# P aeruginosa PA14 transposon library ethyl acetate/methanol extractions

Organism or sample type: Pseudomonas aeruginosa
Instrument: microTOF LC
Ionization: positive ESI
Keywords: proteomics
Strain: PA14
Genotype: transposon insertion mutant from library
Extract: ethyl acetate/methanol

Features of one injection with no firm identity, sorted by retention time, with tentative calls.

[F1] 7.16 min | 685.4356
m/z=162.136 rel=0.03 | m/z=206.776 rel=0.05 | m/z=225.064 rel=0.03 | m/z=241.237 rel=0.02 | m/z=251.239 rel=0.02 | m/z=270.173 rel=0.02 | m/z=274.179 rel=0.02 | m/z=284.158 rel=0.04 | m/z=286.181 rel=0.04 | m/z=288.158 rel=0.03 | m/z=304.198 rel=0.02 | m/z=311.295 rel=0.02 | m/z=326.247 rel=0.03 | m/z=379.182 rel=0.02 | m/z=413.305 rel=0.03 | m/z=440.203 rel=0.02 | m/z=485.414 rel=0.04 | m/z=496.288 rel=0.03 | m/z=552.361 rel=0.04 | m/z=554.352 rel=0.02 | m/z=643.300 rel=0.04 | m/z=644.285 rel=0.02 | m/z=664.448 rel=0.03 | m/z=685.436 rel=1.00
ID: Ion formula probably C42H63NaO4P+. Likely class: Organic phosphoric acids and derivatives. This ion alone may not settle the call.
Peaks:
  m/z 685.436 C42H63NaO4P+ (precursor)
  m/z 251.239 C17H31O+
  m/z 225.064 C9H15NaO3P+

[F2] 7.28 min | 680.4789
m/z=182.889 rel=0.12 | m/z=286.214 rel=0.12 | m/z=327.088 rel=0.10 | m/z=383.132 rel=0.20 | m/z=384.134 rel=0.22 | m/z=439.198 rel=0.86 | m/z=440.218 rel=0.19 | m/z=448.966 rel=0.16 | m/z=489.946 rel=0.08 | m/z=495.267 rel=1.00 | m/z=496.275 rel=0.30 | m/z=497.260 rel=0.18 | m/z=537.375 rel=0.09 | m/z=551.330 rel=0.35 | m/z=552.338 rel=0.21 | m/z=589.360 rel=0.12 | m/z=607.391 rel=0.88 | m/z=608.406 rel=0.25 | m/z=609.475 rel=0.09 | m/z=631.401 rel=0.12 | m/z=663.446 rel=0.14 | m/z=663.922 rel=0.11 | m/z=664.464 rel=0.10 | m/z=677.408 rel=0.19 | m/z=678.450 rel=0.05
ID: Ion formula probably C42H67NO4P+. Likely class: Organic phosphoric acids and derivatives.
Peaks:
  m/z 663.446 C42H64O4P+
  m/z 607.391 C38H56O4P+
  m/z 551.330 C34H48O4P+
  m/z 495.267 C30H40O4P+
  m/z 439.198 C26H32O4P+
  m/z 384.134 C21H23NO4P+

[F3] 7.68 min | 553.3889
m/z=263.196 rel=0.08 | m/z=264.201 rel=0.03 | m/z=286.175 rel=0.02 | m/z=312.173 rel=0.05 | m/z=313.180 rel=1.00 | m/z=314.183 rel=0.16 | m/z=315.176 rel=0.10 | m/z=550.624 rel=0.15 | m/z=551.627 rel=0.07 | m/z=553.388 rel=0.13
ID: Ion formula probably C30H58NaO5S+.
Peaks:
  m/z 553.388 C30H58NaO5S+ (precursor)
  m/z 263.196 C15H28NaO2+
Structure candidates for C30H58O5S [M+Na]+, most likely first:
  0.37 Didodecyl 3,3'-sulphinylbispropionate, CCCCCCCCCCCCOC(=O)CC[S+]([O-])CCC(=O)OCCCCCCCCCCCC
  0.63 none of these

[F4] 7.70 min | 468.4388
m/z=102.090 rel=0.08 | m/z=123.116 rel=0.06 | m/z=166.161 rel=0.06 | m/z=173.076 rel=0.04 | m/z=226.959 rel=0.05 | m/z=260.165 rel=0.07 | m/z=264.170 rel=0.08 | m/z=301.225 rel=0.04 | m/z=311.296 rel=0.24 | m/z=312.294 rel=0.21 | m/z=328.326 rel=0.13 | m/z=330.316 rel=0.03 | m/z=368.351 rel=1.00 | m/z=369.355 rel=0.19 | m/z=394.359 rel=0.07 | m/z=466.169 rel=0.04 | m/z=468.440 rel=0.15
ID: Tentatively CCCCCCCCCCCCCCCCCC(=O)OCCN1C(C)(C)CC(O)CC1(C)C or a related isomer (C29H57NO3, [M+H]+). Likely class: Fatty Acyls.
Peaks:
  m/z 468.440 C29H58NO3+ (precursor)
  m/z 368.351 C23H46NO2+
  m/z 311.296 C20H39O2+
  m/z 123.116 C9H15+
  m/z 102.090 C5H12NO+
Structure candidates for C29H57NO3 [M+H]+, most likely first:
  0.60 CCCCCCCCCCCCCCCCCC(=O)OCCN1C(C)(C)CC(O)CC1(C)C
  0.40 none of these

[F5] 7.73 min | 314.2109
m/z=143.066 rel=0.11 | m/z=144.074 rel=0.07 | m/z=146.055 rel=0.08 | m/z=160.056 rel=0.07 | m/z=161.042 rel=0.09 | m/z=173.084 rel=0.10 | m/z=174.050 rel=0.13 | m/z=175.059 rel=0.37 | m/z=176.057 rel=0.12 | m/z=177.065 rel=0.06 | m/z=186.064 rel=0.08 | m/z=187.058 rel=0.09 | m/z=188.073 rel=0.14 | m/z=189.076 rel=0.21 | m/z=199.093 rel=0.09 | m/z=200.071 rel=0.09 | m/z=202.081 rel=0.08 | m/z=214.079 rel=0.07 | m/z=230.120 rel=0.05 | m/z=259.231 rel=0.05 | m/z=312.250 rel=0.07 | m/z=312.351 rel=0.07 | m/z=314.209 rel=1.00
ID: Ion C20H28NO2+, likely [M+H]+ of C20H27NO2; structure open.

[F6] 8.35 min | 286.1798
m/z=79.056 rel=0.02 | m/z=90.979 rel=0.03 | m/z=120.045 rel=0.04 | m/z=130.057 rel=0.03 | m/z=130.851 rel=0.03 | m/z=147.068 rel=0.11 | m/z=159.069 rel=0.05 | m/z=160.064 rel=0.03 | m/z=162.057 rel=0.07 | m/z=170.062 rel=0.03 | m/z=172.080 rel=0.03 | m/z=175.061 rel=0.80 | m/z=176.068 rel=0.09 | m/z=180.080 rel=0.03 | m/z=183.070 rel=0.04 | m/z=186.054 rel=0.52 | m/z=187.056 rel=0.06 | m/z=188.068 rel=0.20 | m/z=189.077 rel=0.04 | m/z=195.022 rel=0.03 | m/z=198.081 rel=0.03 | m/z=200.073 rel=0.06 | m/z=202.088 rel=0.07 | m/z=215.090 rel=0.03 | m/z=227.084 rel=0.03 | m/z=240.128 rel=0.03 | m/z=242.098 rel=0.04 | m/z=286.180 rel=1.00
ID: Probably not a sample metabolite as such: calcium adduct ion, CaC15H29NNa+.

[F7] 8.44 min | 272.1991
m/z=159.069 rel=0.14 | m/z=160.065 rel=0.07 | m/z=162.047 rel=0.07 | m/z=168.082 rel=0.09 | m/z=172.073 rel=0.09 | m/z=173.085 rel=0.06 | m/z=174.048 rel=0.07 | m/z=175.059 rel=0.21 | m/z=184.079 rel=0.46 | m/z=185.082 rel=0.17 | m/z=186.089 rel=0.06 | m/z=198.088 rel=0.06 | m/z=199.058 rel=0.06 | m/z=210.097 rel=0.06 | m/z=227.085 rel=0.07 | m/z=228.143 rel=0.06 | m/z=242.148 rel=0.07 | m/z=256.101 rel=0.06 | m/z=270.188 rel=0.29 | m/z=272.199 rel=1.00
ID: Ion C18H26NO+, likely [M+H]+ of C18H25NO; structure open.

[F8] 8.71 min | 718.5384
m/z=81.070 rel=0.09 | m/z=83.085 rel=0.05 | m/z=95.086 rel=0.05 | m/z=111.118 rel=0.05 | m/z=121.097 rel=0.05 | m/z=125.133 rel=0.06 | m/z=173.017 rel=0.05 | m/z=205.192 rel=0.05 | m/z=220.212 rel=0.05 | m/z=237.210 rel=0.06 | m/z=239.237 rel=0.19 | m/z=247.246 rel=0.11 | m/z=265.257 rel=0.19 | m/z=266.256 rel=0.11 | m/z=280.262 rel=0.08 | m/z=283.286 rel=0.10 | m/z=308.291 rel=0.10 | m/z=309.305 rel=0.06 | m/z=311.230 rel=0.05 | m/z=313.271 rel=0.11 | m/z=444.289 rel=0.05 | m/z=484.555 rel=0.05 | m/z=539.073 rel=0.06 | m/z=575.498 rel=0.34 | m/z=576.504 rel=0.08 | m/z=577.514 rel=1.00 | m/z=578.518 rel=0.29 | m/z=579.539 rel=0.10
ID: Likely the lipid PE 34:1 (C39H76NO8P, [M+H]+).
Peaks:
  m/z 579.539 C37H71O4+
  m/z 444.289 C23H43NO5P+
  m/z 313.271 C19H37O3+
  m/z 308.291 C20H38NO+
  m/z 280.262 C18H34NO+
  m/z 239.237 C16H31O+
  m/z 125.133 C9H17+
  m/z 111.118 C8H15+
  m/z 95.086 C7H11+
  m/z 83.085 C6H11+
  m/z 81.070 C6H9+

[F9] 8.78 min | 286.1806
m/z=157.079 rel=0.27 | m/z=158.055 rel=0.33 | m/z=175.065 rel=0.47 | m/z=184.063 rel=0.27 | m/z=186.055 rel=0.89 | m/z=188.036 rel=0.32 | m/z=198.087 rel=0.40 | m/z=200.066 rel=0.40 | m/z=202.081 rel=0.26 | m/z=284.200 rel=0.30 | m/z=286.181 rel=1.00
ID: Ion formula C18H24NO2+; adduct and structure open. A better scan would help confirm this. Much of the strong signal is not assigned to this ion.
